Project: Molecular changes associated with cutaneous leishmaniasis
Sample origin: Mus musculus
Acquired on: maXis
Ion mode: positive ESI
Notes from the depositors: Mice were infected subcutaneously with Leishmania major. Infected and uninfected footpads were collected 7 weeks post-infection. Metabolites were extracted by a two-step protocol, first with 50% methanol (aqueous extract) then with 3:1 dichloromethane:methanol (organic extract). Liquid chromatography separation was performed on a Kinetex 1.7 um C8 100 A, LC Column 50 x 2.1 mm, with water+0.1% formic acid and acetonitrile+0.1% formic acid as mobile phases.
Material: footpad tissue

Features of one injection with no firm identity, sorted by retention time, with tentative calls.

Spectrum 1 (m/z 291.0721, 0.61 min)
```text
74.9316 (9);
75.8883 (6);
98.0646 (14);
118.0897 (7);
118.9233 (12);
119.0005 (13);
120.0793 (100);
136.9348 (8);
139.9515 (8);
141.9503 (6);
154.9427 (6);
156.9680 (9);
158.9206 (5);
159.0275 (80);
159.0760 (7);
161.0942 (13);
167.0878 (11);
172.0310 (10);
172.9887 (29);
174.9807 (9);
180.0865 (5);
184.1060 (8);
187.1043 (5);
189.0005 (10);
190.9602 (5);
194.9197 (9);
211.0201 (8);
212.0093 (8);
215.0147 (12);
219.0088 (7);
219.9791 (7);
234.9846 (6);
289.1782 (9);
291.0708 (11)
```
Ion formula C10H12N4NaO5+; adduct and structure open. This scan alone may not settle the call.

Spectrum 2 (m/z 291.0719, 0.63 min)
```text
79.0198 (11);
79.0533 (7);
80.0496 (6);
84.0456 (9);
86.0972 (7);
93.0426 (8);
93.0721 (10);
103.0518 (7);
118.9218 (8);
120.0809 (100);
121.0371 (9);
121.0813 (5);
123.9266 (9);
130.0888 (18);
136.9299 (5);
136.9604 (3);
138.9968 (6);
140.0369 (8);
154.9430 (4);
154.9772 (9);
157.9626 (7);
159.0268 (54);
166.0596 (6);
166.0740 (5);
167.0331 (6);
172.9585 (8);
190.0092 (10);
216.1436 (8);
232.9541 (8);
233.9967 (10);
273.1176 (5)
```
Tentatively Inosine, O=c1nc[nH]c2c1ncn2C1OC(CO)C(O)C1O or a related isomer (C10H12N4O5, [M+Na]+). This scan alone may not settle the call. Confidence 0.61.
Possible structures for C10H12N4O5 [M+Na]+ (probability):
Inosine, O=c1nc[nH]c2c1ncn2C1OC(CO)C(O)C1O, p=0.48
Allopurinol riboside, OCC1OC(n2ncc3c(O)ncnc32)C(O)C1O, p=0.04
something else, p=0.48
Peak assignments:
m/z 120.0809 C8H10N+
m/z 93.0426 C3H6N2Na+
m/z 84.0456 C4H6NO+
m/z 80.0496 C5H6N+
m/z 79.0198 C5H3O+

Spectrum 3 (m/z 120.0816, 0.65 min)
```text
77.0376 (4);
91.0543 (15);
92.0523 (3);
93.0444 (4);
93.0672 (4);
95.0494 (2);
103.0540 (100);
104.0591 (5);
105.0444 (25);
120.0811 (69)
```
Ion formula C8H10N+; adduct and structure open. This scan alone may not settle the call. Confidence 0.98.
Peak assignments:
m/z 120.0811 precursor
m/z 103.0540 C8H7+ (loss of NH3)
m/z 91.0543 C7H7+ (loss of CH3N)
m/z 77.0376 C6H5+ (loss of C2H5N)

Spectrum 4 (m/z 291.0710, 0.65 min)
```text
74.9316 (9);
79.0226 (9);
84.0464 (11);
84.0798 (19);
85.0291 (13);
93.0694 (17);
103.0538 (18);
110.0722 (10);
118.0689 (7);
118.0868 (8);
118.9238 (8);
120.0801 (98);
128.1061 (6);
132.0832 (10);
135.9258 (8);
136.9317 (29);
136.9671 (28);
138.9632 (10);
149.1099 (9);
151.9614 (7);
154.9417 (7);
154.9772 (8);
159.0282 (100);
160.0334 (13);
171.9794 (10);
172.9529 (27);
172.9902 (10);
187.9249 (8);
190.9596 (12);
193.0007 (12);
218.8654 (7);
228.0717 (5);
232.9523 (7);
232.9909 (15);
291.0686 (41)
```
Tentatively Inosine, O=c1nc[nH]c2c1ncn2C1OC(CO)C(O)C1O or a related isomer (C10H12N4O5, [M+Na]+). This scan alone may not settle the call. Confidence 0.61.
Possible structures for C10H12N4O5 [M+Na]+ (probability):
Inosine, O=c1nc[nH]c2c1ncn2C1OC(CO)C(O)C1O, p=0.48
Allopurinol riboside, OCC1OC(n2ncc3c(O)ncnc32)C(O)C1O, p=0.04
something else, p=0.48
Peak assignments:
m/z 291.0686 precursor
m/z 159.0282 C5H4N4NaO+
m/z 138.9632 C3NaO5+
m/z 110.0722 C5H8N3+
m/z 85.0291 C4H5O2+
m/z 84.0798 C5H10N+
m/z 84.0464 C4H6NO+

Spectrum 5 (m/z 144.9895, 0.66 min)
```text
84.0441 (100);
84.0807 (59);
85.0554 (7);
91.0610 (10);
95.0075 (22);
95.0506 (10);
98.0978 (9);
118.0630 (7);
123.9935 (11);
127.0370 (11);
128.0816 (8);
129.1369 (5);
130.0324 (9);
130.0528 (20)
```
Not annotated.

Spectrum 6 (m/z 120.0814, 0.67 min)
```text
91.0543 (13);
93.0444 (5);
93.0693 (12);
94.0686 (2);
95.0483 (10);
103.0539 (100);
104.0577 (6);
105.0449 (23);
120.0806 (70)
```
Ion formula C8H10N+; adduct and structure open. This scan alone may not settle the call. Confidence 0.97.
Peak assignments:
m/z 120.0806 precursor
m/z 103.0539 C8H7+ (loss of NH3)
m/z 93.0693 C7H9+ (loss of HCN)
m/z 91.0543 C7H7+ (loss of CH3N)

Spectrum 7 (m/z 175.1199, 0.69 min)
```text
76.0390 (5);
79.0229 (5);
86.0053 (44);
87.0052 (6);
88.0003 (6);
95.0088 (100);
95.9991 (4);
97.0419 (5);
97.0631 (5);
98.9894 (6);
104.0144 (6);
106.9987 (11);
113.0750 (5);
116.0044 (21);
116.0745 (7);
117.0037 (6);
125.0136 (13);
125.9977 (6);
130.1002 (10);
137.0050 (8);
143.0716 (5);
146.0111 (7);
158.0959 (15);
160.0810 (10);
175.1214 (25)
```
Ion formula C6H15N4O2+; adduct and structure open. Much of the strong signal is not assigned to this ion.

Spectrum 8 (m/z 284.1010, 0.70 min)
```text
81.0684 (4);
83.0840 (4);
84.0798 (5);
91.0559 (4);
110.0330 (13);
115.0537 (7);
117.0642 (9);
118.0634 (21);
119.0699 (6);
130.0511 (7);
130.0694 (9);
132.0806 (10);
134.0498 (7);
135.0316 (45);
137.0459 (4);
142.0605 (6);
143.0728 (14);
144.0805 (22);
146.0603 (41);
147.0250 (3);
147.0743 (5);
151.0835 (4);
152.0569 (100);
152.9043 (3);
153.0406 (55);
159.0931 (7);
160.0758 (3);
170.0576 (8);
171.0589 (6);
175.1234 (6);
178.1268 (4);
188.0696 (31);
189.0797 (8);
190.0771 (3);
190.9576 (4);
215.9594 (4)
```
Likely formula C10H13N5O5 ([M+H]+, ion C10H14N5O5+). Likely class: Purine nucleosides. Confidence 0.87.
Possible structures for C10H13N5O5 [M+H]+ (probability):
Guanosine, Nc1nc2c(ncn2C2OC(CO)C(O)C2O)c(=O)[nH]1, p=0.34
something else, p=0.66
Peak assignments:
m/z 189.0797 C9H9N4O+ (loss of CH5NO4)
m/z 153.0406 C5H5N4O2+
m/z 152.0569 C5H6N5O+
m/z 142.0605 C5H8N3O2+
m/z 130.0511 C5H8NO3+
m/z 119.0699 C5H11O3+
m/z 91.0559 C7H7+
m/z 84.0798 C5H10N+

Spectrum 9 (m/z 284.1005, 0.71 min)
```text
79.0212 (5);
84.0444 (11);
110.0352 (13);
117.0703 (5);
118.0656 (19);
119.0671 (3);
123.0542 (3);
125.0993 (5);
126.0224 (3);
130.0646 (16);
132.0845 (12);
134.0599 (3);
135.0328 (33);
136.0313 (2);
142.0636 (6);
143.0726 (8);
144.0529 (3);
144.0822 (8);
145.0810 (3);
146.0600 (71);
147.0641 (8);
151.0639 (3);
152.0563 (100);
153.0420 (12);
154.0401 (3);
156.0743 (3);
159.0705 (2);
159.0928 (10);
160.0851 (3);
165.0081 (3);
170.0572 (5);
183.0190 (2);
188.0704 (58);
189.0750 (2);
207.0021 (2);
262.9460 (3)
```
Best ion formula, uncertain: C10H14N5O5+. Likely class: Purine nucleosides. Confidence 0.69.
Possible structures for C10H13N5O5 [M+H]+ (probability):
Guanosine, Nc1nc2c(ncn2C2OC(CO)C(O)C2O)c(=O)[nH]1, p=0.25
something else, p=0.75
Peak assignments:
m/z 170.0572 C6H8N3O3+
m/z 153.0420 C5H5N4O2+
m/z 152.0563 C5H6N5O+
m/z 118.0656 C8H8N+
m/z 110.0352 C4H4N3O+
m/z 84.0444 C4H6NO+

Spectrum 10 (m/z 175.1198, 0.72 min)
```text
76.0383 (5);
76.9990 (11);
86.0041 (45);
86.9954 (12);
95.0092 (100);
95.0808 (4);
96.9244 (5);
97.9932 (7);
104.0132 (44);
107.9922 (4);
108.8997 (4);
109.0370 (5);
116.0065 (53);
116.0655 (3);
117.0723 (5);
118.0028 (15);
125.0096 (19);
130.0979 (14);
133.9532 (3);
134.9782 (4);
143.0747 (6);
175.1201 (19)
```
Ion formula C6H15N4O2+; adduct and structure open. Much of the strong signal is not assigned to this ion.

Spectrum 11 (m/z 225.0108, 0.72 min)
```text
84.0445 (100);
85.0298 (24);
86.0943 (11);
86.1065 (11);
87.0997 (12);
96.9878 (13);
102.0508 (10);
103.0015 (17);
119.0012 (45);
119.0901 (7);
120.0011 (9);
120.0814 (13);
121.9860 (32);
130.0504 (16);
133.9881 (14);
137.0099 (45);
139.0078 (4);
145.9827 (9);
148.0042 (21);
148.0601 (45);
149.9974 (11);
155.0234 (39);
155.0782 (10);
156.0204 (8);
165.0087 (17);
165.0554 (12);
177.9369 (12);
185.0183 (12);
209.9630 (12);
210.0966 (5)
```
Low-mass fragments fit 103.0015 C3H3O4+.

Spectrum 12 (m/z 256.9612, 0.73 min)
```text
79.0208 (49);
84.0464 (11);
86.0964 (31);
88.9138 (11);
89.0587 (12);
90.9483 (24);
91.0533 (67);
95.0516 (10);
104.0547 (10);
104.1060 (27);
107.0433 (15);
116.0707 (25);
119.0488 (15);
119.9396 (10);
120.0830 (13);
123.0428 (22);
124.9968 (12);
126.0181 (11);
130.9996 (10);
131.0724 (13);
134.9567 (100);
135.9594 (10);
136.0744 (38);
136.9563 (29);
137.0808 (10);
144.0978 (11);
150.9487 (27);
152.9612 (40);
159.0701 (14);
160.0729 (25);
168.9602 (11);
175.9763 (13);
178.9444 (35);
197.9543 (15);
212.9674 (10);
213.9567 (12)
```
Likely inorganic or metal-containing ion. This scan alone may not settle the call. Confidence 0.74.

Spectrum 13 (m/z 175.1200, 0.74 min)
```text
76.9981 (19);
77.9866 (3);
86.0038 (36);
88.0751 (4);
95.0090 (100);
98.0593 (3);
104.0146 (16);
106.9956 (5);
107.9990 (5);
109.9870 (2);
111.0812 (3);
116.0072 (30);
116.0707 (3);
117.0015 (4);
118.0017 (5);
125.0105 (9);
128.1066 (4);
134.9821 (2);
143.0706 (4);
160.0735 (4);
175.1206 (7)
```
Ion formula C6H15N4O2+; adduct and structure open. Much of the strong signal is not assigned to this ion.

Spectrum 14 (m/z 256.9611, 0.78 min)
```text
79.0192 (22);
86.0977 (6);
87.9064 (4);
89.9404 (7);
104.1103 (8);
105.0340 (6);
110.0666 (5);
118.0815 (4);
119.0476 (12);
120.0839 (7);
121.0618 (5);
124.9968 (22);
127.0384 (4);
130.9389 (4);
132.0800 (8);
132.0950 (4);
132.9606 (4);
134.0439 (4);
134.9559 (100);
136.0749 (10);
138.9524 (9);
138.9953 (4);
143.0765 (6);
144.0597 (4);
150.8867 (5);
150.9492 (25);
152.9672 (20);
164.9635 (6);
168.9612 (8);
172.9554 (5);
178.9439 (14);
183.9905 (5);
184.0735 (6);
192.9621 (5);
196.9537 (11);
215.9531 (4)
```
Likely inorganic or metal-containing ion. This scan alone may not settle the call. Confidence 0.78.

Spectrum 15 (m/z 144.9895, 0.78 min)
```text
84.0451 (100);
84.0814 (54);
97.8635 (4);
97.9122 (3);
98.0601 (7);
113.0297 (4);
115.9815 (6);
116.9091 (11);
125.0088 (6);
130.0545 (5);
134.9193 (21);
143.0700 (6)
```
No annotation.

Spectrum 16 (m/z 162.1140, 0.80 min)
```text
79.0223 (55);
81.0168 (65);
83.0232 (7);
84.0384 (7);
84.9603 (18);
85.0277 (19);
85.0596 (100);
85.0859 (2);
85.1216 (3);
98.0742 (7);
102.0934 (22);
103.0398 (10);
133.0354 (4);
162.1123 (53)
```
Ion formula C7H16NO3+; adduct and structure open. Much of the strong signal is not assigned to this ion.
